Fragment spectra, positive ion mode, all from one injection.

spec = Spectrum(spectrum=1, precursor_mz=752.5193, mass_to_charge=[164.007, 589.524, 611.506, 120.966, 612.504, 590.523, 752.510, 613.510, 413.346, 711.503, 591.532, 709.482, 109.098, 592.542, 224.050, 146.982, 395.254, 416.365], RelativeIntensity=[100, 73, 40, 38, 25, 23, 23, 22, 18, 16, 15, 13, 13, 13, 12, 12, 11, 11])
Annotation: Ion C40H76NNaO8P+, likely [M+Na]+ of C40H76NO8P; structure open. Class: Glycerophospholipids. (p = 0.74). It comes off at 558 s.
Assigned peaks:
- 709.482: C38H71NaO8P+
- 612.504: C34H72NNaO4P+
- 589.524: C38H69O4+
- 164.007: C2H8NNaO4P+
- 146.982: C2H5NaO4P+

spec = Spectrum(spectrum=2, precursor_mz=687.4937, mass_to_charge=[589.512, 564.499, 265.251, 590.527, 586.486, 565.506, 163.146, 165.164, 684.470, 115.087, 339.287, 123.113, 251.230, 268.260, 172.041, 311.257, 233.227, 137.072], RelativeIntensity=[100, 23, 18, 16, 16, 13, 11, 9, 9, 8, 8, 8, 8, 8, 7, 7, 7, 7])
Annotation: Best ion formula, uncertain: C38H72O8P+. Some main peaks are unassigned, so the spectrum may be mixed. It comes off at 562 s.

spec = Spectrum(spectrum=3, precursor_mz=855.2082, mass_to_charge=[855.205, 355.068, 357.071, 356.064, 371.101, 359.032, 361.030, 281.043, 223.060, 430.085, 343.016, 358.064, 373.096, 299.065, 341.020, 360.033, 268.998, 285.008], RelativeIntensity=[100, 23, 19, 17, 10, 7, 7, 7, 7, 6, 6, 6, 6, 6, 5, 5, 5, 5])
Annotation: Best ion formula, uncertain: C42H40NaO18+. (p = 0.54). It comes off at 570 s.
Assigned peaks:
- 855.205: precursor
- 371.101: C25H16NaO2+
- 355.068: C15H15O10+
- 299.065: C18H12NaO3+
- 268.998: C3H9O14+
- 223.060: C11H11O5+

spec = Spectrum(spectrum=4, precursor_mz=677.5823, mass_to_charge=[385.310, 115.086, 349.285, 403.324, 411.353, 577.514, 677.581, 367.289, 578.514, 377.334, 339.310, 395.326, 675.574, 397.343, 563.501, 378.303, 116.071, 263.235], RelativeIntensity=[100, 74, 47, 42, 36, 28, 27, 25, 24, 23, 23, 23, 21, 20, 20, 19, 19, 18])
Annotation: By mass alone: 116.071 C5H10NO2+, 115.086 C5H11N2O+. No formula scored well. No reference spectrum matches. It comes off at 582 s.

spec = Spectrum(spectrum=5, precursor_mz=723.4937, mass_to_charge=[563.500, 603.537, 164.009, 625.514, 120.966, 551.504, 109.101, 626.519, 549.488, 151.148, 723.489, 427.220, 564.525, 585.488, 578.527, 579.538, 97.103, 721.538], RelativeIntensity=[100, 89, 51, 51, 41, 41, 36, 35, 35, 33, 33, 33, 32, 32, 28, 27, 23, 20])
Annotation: Best ion formula, uncertain: C39H73NaO8P+. (p = 0.57). It comes off at 584 s.
Assigned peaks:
- 723.489: precursor
- 625.514: C39H70NaO4+
- 603.537: C37H72NaO4+
- 579.538: C37H71O4+
- 427.220: C20H37NaO6P+
- 151.148: C11H19+
- 109.101: C8H13+

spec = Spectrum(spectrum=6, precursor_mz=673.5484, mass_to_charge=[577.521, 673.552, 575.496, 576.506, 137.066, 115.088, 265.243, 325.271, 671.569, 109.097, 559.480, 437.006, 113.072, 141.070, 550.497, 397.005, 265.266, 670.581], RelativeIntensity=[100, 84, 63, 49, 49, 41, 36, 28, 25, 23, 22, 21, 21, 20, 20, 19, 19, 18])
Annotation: The ion is C39H74N2NaO5+. This ion alone may not settle the call. It comes off at 584 s.

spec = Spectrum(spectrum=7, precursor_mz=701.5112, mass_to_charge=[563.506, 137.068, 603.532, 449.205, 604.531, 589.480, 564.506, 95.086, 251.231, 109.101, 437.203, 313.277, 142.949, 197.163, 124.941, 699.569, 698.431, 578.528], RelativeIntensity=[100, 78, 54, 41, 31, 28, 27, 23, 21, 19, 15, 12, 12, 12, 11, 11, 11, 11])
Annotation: Probably PA 36:2, C39H73O8P, as [M+H]+. (p = 0.74). It comes off at 591 s.
Assigned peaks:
- 603.532: C39H71O4+
- 589.480: C37H65O5+
- 563.506: C36H67O4+
- 109.101: C8H13+
- 95.086: C7H11+

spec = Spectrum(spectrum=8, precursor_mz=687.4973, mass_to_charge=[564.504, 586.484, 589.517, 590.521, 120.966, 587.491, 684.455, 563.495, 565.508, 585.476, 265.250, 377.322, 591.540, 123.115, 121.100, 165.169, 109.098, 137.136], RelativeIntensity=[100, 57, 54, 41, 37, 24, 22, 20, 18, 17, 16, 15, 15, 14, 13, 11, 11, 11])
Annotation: Probably PA 35:2, C38H71O8P, as [M+H]+. It comes off at 595 s.

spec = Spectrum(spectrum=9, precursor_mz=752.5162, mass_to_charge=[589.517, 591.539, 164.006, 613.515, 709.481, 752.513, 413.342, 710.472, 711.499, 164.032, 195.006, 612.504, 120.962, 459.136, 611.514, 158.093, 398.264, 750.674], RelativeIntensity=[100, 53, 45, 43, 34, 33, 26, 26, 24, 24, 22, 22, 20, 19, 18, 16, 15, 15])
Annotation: Best ion formula, uncertain: C40H76NNaO8P+. It comes off at 597 s.
Assigned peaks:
- 752.513: precursor
- 711.499: C40H72O8P+
- 710.472: C37H70NNaO8P+
- 709.481: C38H71NaO8P+
- 613.515: C38H70NaO4+
- 612.504: C34H72NNaO4P+
- 591.539: C38H71O4+
- 164.032: C6H7NNaO3+
- 158.093: C9H13NNa+

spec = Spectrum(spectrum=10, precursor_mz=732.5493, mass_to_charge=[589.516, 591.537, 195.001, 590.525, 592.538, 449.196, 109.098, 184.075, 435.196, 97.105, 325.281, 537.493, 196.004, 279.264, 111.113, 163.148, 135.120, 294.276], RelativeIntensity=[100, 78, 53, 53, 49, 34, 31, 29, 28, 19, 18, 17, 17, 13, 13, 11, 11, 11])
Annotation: Best ion formula, uncertain: C40H79NO8P+. Class: Glycerophospholipids. (p = 0.74). It comes off at 598 s.
Assigned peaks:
- 592.538: C34H75NO4P+
- 591.537: C38H71O4+
- 590.525: C34H73NO4P+
- 589.516: C38H69O4+
- 294.276: C19H36NO+
- 184.075: C12H10NO+
- 163.148: C12H19+

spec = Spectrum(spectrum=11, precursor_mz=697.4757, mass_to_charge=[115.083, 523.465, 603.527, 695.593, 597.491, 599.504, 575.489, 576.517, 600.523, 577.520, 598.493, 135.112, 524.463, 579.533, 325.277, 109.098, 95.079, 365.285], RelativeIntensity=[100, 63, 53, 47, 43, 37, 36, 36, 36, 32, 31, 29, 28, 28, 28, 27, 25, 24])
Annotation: Best ion formula, uncertain: C37H71NaO8P+. It comes off at 598 s.

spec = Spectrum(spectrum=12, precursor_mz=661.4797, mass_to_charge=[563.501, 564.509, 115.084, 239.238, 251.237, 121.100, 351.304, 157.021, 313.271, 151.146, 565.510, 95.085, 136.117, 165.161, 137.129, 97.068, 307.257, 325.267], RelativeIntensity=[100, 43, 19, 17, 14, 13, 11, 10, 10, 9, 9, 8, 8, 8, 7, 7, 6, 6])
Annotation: Probably PA 33:1, C36H69O8P, as [M+H]+. (p = 0.89). It comes off at 599 s.
Assigned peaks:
- 563.501: C36H67O4+
- 313.271: C19H37O3+
- 251.237: C17H31O+
- 239.238: C16H31O+
- 121.100: C9H13+
- 95.085: C7H11+

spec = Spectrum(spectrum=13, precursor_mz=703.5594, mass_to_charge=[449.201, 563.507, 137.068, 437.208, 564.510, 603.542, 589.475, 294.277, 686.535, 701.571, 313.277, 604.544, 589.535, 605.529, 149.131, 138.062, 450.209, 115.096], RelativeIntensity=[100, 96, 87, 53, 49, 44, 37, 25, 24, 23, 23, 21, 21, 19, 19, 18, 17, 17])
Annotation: Best ion formula, uncertain: C40H76N2NaO6+. This ion alone may not settle the call. (p = 0.69). It comes off at 601 s.
Assigned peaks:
- 686.535: C40H73NNaO6+
- 605.529: C37H69N2O4+
- 589.475: C35H66NaO5+
- 137.068: C5H10N2NaO+

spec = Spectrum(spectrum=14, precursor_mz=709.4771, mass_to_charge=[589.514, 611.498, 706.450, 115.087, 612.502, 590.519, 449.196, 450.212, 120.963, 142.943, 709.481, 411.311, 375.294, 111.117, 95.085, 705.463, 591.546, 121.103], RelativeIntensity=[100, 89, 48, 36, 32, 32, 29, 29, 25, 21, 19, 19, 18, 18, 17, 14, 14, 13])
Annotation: Probably PA 35:2, C38H71O8P, as [M+Na]+. It comes off at 603 s.

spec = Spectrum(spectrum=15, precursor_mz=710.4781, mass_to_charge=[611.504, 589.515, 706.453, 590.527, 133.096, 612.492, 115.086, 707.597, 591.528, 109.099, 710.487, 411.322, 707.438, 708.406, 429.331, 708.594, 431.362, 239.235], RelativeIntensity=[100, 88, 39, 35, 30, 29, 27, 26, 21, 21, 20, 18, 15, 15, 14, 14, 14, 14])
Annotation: A weak lead: PA 35:2, C38H71O8P, [M+Na]+. The selected precursor is its M+1 isotope peak. (p = 0.65). It comes off at 607 s.

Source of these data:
Mass spectrometer: maXis
Sample metadata: method: reverse phase C18, ESI positive, maXis Q-TOF; run type: blank
Title: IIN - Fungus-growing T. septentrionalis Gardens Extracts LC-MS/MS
